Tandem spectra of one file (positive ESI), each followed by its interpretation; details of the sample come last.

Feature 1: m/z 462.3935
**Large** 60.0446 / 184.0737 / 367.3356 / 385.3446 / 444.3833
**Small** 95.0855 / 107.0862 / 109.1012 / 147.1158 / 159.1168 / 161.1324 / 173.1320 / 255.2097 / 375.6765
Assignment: Losses from the precursor: H2O to 444.3833. Small ions: 173.1320 C13H17+, 161.1324 C12H17+, 159.1168 C12H15+, 109.1012 C8H13+, 95.0855 C7H11+, 60.0446 C2H6NO+. Formula: undetermined. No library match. Elutes at 15.0 min.

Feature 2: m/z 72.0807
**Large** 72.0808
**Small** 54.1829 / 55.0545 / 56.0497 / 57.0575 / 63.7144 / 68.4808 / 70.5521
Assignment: C4H10N+; most likely C4H9N as [M+H]+. No structure assigned. Estimated probability 0.85. Elutes at 15.1 min.
Peak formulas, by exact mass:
- 55.0545 = C4H7+
- 56.0497 = C3H6N+
- 72.0808 = precursor

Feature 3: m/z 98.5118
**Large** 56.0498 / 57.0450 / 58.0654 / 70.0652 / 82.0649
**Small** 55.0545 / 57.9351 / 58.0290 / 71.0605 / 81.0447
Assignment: Formula: undetermined. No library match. Elutes at 15.1 min.

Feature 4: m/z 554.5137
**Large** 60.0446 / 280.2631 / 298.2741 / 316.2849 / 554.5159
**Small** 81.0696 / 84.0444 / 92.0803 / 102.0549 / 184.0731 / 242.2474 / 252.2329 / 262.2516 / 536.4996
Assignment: Probably Cer 34:1;O3, C34H67NO4, as [M+H]+. Estimated probability 0.73. Elutes at 15.1 min.
Peak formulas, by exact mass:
- 60.0446 = C2H6NO+
- 81.0696 = C6H9+
- 84.0444 = C4H6NO+
- 102.0549 = C4H8NO2+
- 242.2474 = C15H32NO+
- 252.2329 = C16H30NO+
- 280.2631 = C18H34NO+
- 298.2741 = C18H36NO2+
- 316.2849 = C18H38NO3+
- 554.5159 = precursor

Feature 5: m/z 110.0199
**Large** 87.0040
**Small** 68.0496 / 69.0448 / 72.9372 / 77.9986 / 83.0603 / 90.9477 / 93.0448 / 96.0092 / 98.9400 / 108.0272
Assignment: Probably not a sample metabolite as such: magnesium adduct ion, MgC2H4N3O+. A better scan would help confirm this. Estimated probability 0.90. Elutes at 15.2 min.

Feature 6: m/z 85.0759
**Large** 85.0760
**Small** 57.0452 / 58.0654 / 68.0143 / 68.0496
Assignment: C4H9N2+; most likely C4H8N2 as [M+H]+. No structure assigned. Estimated probability 0.89. Elutes at 15.3 min.
Peak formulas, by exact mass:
- 57.0452 = C2H5N2+
- 58.0654 = C3H8N+
- 68.0496 = C4H6N+
- 85.0760 = precursor
Structure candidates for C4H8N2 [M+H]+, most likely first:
- 0.06 N-(azetidin-1-yl)methanimine, C=NN1CCC1
- 0.04 2-amino-2-methylpropanenitrile, CC(C)(N)C#N
- 0.90 something else

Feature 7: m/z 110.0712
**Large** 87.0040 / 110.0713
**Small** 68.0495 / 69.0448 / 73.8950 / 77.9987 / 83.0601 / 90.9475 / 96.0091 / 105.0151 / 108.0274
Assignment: Ion formula probably C5H8N3+. A better scan would help confirm this. Some main peaks are unassigned, so the spectrum may be mixed. Elutes at 15.3 min.

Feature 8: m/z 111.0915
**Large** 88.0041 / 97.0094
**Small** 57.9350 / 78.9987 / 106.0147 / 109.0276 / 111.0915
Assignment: Ion formula C6H11N2+; adduct and structure open. A better scan would help confirm this. Some main peaks are unassigned, so the spectrum may be mixed. Elutes at 15.4 min.

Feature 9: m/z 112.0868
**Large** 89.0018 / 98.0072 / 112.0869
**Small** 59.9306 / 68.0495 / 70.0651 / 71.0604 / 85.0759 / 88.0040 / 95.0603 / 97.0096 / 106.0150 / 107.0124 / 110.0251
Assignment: C5H10N3+; most likely C5H9N3 as [M+H]+. No structure assigned. Some main peaks are unassigned, so the spectrum may be mixed. Elutes at 15.4 min.

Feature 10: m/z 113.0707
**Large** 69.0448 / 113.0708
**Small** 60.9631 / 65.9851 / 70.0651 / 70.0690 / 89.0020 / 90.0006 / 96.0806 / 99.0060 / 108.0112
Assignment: C5H9N2O+; most likely C5H8N2O as [M+H]+. No structure assigned. Elutes at 15.5 min.

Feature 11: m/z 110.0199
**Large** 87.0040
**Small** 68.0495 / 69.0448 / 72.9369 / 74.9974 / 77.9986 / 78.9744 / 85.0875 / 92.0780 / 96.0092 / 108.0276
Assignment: Probably not a sample metabolite as such: magnesium adduct ion, MgC2H4N3O+. A better scan would help confirm this. Estimated probability 0.90. Elutes at 15.6 min.

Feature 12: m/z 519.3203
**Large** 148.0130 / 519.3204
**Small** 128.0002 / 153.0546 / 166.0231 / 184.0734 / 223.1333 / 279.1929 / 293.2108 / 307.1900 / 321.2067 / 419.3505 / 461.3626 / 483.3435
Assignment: Ion formula probably C29H49ClNaO4+. Estimated probability 0.50. Elutes at 15.7 min.
Peak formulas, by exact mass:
- 148.0130 = C6H5NaO3+•
- 153.0546 = C8H9O3+
- 184.0734 = C9H12O4+•
- 279.1929 = C15H28NaO3+
- 293.2108 = C18H29O3+
- 321.2067 = C19H29O4+
- 461.3626 = C29H49O4+
- 483.3435 = C29H48NaO4+
- 519.3204 = precursor

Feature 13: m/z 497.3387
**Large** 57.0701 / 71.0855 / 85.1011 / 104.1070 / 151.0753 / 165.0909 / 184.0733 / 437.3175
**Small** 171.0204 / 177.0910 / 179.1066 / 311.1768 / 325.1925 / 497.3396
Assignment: Losses from the precursor: C2H4O2 to 437.3175. Small ions: 151.0753 C9H11O2+, 104.1070 C5H14NO+, 85.1011 C6H13+, 71.0855 C5H11+, 57.0701 C4H9+. Often a marker: 104.1070 (choline); isomers are possible. Formula: undetermined. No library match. Elutes at 15.7 min.

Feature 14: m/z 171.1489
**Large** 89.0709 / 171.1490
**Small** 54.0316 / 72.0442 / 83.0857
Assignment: [M+H]+ of C9H18N2O; a weak lead is 3-Cyclohexyl-1,1-dimethylurea, CN(C)C(=O)NC1CCCCC1 or something close to it. Estimated probability 0.58. Elutes at 15.7 min.
Peak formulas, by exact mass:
- 72.0442 = C3H6NO+
- 83.0857 = C6H11+
- 89.0709 = C3H9N2O+
- 171.1490 = precursor
Structure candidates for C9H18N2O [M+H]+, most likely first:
- 0.33 3-Cyclohexyl-1,1-dimethylurea, CN(C)C(=O)NC1CCCCC1
- 0.67 something else

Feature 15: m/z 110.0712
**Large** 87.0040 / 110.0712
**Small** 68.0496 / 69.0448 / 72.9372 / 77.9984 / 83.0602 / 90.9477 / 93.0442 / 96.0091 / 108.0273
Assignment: C5H8N3+; most likely C5H7N3 as [M+H]+. No structure assigned. Elutes at 15.8 min.

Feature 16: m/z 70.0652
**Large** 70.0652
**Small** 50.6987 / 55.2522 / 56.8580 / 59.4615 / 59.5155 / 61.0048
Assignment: Ion formula C4H8N+; adduct and structure open. Possibly formed in the source. Elutes at 15.8 min.

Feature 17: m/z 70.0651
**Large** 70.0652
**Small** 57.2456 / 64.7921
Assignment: Ion formula C4H8N+; adduct and structure open. Possibly formed in the source. Elutes at 16.0 min.

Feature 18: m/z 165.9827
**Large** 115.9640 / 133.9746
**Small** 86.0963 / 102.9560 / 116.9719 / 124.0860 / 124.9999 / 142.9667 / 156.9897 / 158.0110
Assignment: Reads as inorganic or metal-containing ion. Estimated probability 0.80. Elutes at 16.0 min.

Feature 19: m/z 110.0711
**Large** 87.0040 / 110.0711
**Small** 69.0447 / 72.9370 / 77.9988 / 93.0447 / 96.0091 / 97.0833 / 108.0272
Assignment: Ion formula probably C5H8N3+. A better scan would help confirm this. Some main peaks are unassigned, so the spectrum may be mixed. Elutes at 16.1 min.

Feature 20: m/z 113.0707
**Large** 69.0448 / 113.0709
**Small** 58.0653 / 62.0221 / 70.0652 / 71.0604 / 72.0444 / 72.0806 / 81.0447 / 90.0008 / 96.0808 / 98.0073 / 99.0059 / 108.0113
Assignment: C5H9N2O+; most likely C5H8N2O as [M+H]+. No structure assigned. Estimated probability 0.88. Elutes at 16.2 min.
Peak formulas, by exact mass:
- 58.0653 = C3H8N+
- 69.0448 = C3H5N2+
- 70.0652 = C4H8N+
- 71.0604 = C3H7N2+
- 72.0444 = C3H6NO+
- 81.0447 = C4H5N2+
- 113.0709 = precursor
Structure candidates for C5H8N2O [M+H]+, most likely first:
- 0.45 OCCn1ccnc1
- 0.55 something else

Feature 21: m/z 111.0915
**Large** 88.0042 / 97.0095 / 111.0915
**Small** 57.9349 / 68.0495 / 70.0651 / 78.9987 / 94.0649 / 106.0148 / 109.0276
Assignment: Ion formula C6H11N2+; adduct and structure open. Possibly formed in the source. Some main peaks are unassigned, so the spectrum may be mixed. Elutes at 16.2 min.

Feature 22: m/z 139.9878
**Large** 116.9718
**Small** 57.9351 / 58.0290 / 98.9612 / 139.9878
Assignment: Reads as inorganic or metal-containing ion. A better scan would help confirm this. Estimated probability 0.78. Elutes at 16.4 min.

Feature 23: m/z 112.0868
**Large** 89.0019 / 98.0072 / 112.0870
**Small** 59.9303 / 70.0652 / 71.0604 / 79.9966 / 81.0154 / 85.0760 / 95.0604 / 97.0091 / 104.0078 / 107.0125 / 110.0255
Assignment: C5H10N3+; most likely C5H9N3 as [M+H]+. No structure assigned. Some main peaks are unassigned, so the spectrum may be mixed. Elutes at 16.4 min.

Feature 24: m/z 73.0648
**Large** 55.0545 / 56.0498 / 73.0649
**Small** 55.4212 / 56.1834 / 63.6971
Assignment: C4H9O+; most likely C4H8O as [M+H]+. No structure assigned. Class: Organooxygen compounds. Estimated probability 0.95. Elutes at 16.4 min.
Peak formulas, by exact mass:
- 55.0545 = C4H7+
- 73.0649 = precursor
Structure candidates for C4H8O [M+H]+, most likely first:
- 0.29 2-methylpropanal, CC(C)C=O
- 0.16 Butanone, CCC(C)=O
- 0.14 Butanal, CCCC=O
- 0.41 something else

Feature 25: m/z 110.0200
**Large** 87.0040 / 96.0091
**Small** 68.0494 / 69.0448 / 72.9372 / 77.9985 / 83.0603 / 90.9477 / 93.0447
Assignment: Probably not a sample metabolite as such: magnesium adduct ion, MgC2H4N3O+. A better scan would help confirm this. Estimated probability 0.90. Elutes at 16.5 min.

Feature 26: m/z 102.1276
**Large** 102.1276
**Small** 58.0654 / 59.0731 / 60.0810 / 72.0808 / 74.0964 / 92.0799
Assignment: Likely Triethylamine, CCN(CC)CC (C6H15N, [M+H]+). Estimated probability 0.76. Elutes at 16.5 min.
Peak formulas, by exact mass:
- 58.0654 = C3H8N+
- 60.0810 = C3H10N+
- 72.0808 = C4H10N+
- 74.0964 = C4H12N+
- 102.1276 = precursor
Structure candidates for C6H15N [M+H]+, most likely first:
- 0.76 Triethylamine, CCN(CC)CC
- 0.24 something else

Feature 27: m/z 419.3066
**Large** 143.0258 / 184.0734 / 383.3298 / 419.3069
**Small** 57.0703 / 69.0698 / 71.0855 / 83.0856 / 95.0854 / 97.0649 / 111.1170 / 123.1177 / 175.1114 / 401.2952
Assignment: Losses from the precursor: H2O to 401.2952, HCl to 383.3298. Small ions: 111.1170 C8H15+, 97.0649 C6H9O+, 95.0854 C7H11+, 83.0856 C6H11+, 71.0855 C5H11+, 69.0698 C5H9+, 57.0703 C4H9+. Formula: undetermined. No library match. Elutes at 16.6 min.

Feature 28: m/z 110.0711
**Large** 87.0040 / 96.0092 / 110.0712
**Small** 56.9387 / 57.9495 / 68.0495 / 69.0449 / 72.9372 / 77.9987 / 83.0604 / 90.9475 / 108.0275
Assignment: Ion formula probably C5H8N3+. A better scan would help confirm this. Some main peaks are unassigned, so the spectrum may be mixed. Elutes at 16.6 min.

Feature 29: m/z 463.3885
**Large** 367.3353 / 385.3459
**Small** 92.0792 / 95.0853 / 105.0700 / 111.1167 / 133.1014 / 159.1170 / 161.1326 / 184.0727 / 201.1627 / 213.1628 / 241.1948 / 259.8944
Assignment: Ion formula probably C28H51N2O3+. Another ion of the same compound would help confirm this. Estimated probability 0.75. Elutes at 16.6 min.
Peak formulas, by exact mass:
- 95.0853 = C7H11+
- 105.0700 = C8H9+
- 111.1167 = C8H15+
- 133.1014 = C10H13+
- 159.1170 = C12H15+
- 161.1326 = C12H17+
- 201.1627 = C15H21+
- 213.1628 = C16H21+
- 241.1948 = C18H25+
- 367.3353 = C27H43+
- 385.3459 = C27H45O+

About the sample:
Organism or sample type: Homo sapiens
Preparation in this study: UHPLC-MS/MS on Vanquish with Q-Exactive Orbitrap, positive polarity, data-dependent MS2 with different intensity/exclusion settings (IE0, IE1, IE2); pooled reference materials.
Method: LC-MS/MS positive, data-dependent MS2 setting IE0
Material: saliva
Data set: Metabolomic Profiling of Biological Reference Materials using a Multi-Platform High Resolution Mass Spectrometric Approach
